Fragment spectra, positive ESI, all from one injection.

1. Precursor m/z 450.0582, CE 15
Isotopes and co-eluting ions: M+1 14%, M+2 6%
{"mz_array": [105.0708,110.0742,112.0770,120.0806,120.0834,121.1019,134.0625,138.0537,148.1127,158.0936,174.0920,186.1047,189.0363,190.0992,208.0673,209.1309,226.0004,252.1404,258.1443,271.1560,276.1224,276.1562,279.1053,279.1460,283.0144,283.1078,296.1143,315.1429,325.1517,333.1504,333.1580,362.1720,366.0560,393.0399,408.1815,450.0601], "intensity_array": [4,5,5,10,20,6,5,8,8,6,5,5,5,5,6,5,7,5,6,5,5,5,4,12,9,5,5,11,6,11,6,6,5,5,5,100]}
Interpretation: Low-mass fragments fit 148.1127 C10H14N+, 121.1019 C9H13+, 105.0708 C8H9+. Retention time: 8.9 min.

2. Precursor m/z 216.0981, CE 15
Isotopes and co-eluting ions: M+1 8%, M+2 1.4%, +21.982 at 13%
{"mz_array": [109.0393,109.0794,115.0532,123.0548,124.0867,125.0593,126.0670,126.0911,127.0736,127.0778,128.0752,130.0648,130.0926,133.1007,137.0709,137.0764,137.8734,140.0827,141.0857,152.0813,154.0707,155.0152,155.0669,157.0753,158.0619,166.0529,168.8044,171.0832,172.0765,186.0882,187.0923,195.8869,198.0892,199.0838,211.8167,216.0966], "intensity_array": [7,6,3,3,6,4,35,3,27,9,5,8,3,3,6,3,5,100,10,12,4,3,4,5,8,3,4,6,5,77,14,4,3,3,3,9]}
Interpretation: Precursor loses CH2O to 186.0882. Low-mass fragments fit 140.0827 C6H10N3O+, 126.0670 C5H8N3O+. Formula candidates: C8H14N3O4+ (score 0.48, explains 37%). Retention time: 8.9 min.

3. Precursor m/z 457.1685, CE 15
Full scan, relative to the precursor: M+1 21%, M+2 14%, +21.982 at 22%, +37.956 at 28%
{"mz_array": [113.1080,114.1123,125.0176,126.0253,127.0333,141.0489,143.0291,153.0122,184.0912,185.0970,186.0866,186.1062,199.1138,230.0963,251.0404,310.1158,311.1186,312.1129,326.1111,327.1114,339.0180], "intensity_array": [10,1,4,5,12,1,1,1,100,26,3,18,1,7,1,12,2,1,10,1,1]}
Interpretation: Low-mass fragments fit 113.1080 C6H13N2+. Formula candidates: C18H29N6O4S2+ (score 0.17, explains 94%). Retention time: 8.9 min.

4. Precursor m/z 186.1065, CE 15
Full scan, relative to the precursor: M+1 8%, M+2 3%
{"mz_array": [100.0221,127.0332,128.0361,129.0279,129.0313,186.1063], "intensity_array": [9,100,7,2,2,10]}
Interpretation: Tentative composition C8H16N3S+. Retention time: 9.0 min.
Fragment ions: 186.1063 C8H16N3S+ precursor; 127.0332 C5H7N2S+ loss of C3H9N; 100.0221 C4H6NS+ loss of C4H10N2

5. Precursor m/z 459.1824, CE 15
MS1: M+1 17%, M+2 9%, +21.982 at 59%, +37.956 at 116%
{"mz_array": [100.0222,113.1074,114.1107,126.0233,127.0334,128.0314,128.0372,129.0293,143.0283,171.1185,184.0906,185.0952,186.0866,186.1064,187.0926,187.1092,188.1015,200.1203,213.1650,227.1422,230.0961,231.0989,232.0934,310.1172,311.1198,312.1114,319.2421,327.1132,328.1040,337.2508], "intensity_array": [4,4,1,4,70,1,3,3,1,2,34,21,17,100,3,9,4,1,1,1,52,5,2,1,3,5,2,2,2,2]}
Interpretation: Tentative composition C18H31N6O4S2+. Retention time: 9.1 min.
Fragment ions: 230.0961 C9H16N3O2S+; 186.1064 C8H16N3S+; 185.0952 C11H11N3+•; 184.0906 C8H14N3S+; 127.0334 C5H7N2S+

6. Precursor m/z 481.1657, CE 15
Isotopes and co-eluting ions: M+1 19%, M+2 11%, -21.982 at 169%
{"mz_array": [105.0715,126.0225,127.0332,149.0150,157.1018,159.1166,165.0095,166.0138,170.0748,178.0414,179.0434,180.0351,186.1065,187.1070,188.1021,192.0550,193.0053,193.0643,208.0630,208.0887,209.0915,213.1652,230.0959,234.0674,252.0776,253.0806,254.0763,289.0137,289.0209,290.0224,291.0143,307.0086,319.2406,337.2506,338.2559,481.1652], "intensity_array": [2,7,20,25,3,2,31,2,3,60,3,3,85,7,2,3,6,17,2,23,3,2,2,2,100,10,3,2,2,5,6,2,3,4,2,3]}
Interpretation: Tentatively Ergothioneine, C[N+](C)(C)C(Cc1cnc([S-])[nH]1)C(=O)O (C9H15N3O2S, [2M+Na]+). Another ion of the same compound would help confirm this. Retention time: 9.1 min.
Fragment ions: 481.1652 C18H30N6NaO4S2+ precursor; 291.0143 C12H12NaO3S2+ loss of C6H18N6O; 290.0224 C10H9N3NaO4S+ loss of C8H21N3S; 193.0643 C6H13N2O3S+; 193.0053 C6H6N2NaO2S+; 186.1065 C8H16N3S+; 165.0095 C5H6N2NaOS+; 149.0150 C5H6N2NaS+; 127.0332 C5H7N2S+; 126.0225 C2H8NO3S+

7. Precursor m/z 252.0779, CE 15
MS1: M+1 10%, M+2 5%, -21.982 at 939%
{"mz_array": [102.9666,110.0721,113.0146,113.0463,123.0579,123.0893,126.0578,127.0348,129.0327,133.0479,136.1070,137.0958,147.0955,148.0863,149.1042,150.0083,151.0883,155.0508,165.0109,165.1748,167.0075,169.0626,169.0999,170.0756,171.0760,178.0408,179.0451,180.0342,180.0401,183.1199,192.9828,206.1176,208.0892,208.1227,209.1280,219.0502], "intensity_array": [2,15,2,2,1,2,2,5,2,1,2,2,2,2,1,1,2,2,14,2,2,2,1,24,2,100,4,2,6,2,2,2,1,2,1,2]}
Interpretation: Tentatively Ergothioneine, C[N+](C)(C)C(Cc1cnc([S-])[nH]1)C(=O)O (C9H15N3O2S, [M+Na]+). Another ion of the same compound would help confirm this. Retention time: 9.1 min.
Fragment ions: 178.0408 C6H9N3NaS+ loss of C3H6O2; 170.0756 C7H12N3S+ loss of C2H3NaO2; 165.0109 C5H6N2NaOS+ loss of C4H9NO; 110.0721 C5H8N3+ loss of C4H7NaO2S

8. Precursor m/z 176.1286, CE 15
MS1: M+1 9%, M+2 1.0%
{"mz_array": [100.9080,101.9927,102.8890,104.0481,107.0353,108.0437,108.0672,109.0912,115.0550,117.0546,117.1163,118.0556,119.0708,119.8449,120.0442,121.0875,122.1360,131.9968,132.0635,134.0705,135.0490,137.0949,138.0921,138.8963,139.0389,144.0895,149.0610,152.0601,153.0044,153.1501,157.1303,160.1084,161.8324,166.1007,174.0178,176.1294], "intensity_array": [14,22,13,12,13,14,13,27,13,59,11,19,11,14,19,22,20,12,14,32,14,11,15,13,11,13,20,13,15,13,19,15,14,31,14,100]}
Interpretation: Tentative composition C8H18NO3+. A better scan would help confirm this. Much of the strong signal is not assigned to this ion. Retention time: 9.1 min.

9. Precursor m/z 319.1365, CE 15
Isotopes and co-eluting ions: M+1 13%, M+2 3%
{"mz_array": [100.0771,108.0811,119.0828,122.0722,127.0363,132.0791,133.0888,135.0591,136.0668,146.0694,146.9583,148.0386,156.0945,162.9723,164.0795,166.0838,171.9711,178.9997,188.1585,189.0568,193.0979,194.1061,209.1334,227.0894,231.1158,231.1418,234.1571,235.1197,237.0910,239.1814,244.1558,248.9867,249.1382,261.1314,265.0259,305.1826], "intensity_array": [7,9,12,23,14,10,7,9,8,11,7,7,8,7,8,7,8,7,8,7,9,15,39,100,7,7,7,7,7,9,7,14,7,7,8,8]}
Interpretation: Low-mass fragments fit 108.0811 C7H10N+. Retention time: 9.2 min.

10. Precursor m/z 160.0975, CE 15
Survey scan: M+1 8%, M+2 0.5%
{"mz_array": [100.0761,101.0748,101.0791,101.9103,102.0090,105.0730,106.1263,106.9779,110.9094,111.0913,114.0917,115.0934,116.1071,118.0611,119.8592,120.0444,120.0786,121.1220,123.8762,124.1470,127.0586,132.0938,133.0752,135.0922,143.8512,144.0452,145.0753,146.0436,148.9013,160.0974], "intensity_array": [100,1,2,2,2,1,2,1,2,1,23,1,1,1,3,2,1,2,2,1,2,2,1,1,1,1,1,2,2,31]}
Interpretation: Ion C7H14NO3+, likely [M+H]+ of C7H13NO3; structure open. A better scan would help confirm this. Retention time: 9.2 min.
Fragment ions: 160.0974 C7H14NO3+ precursor; 114.0917 C6H12NO+ loss of CH2O2; 100.0761 C5H10NO+ loss of C2H4O2
Candidates for C7H13NO3 [M+H]+, with the chance of each: C2:0 N-Acyl 5-aminovaleric acid, CC(=O)NCCCCC(=O)O, p=0.10; not listed, p=0.90

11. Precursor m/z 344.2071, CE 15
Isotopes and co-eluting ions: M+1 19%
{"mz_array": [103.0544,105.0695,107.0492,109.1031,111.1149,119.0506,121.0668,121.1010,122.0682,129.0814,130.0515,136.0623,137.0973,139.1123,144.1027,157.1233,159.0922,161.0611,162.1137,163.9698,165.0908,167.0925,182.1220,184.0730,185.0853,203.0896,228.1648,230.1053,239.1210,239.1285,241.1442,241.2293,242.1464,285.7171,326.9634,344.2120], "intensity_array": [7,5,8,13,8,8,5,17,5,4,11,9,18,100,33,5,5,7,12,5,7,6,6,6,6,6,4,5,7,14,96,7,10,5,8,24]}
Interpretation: Formula candidates: C17H30NO6+ (score 0.73, explains 59%). Under C17H30NO6+: fragments: 241.1442 C13H21O4+, 239.1285 C13H19O4+, 167.0925 C6H15O5+, 165.0908 C10H13O2+, 162.1137 C7H16NO3+, 161.0611 C10H9O2+, 157.1233 C9H17O2+, 139.1123 C9H15O+, 137.0973 C9H13O+, 121.1010 C9H13+, 119.0506 C8H7O+, 107.0492 C7H7O+, 105.0695 C8H9+, 103.0544 C8H7+. Retention time: 9.2 min.

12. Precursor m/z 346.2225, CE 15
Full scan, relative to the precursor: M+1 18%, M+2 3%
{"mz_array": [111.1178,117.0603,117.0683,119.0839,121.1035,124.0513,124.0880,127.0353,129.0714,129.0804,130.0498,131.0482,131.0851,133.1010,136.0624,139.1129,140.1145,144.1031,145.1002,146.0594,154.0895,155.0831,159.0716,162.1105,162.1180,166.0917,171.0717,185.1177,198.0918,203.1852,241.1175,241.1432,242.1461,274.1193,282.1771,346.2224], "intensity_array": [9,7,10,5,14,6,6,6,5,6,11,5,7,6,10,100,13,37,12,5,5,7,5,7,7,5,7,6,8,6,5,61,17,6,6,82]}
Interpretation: Tentative composition C17H32NO6+. The call may need more than this one scan. Retention time: 9.3 min.
Fragment ions: 346.2224 C17H32NO6+ precursor; 185.1177 C10H17O3+ loss of C7H15NO3; 144.1031 C7H14NO2+; 139.1129 C9H15O+; 133.1010 C10H13+; 131.0851 C10H11+; 130.0498 C5H8NO3+; 111.1178 C8H15+

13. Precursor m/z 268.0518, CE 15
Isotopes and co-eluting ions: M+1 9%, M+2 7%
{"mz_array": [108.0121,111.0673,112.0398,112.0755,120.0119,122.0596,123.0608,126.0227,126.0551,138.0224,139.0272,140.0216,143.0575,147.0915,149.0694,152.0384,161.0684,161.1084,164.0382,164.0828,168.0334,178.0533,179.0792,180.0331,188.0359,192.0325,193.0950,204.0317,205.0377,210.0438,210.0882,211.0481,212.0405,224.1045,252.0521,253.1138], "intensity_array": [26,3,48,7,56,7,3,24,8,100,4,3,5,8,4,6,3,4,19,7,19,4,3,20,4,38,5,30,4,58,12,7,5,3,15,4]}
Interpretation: Tentative composition C9H15KN3O2S+. Another ion of the same compound would help confirm this. Retention time: 9.3 min.

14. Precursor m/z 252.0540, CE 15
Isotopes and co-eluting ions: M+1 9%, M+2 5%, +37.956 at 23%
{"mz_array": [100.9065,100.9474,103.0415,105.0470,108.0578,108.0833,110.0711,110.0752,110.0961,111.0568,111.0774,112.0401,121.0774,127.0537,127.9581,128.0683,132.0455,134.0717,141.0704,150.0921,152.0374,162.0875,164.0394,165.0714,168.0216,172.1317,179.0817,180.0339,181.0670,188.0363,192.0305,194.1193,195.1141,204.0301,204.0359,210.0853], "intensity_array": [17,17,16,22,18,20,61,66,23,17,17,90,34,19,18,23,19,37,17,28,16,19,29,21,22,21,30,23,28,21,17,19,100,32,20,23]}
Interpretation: Ion formula C8H14NO6S+; adduct and structure open. Another ion of the same compound would help confirm this. Much of the strong signal is not assigned to this ion. Retention time: 9.4 min.

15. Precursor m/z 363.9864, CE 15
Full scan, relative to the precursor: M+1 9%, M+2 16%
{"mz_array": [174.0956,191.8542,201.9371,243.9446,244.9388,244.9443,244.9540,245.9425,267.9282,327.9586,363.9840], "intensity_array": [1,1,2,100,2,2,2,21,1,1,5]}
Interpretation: Reads as inorganic or metal-containing ion. Retention time: 9.5 min.

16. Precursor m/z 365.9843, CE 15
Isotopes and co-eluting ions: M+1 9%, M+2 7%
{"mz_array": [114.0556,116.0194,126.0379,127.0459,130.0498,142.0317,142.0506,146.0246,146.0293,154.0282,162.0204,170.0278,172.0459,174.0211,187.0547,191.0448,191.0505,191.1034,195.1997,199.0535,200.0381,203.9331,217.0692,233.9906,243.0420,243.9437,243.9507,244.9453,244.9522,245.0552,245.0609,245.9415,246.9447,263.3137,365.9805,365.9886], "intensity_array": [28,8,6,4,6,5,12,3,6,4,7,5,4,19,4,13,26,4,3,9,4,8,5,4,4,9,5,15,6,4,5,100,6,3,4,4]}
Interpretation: Low-mass fragments fit 142.0506 C6H8NO3+, 130.0498 C5H8NO3+, 114.0556 C5H8NO2+. Retention time: 9.6 min.

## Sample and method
Acquired on: Waters SYNAPT G2-S
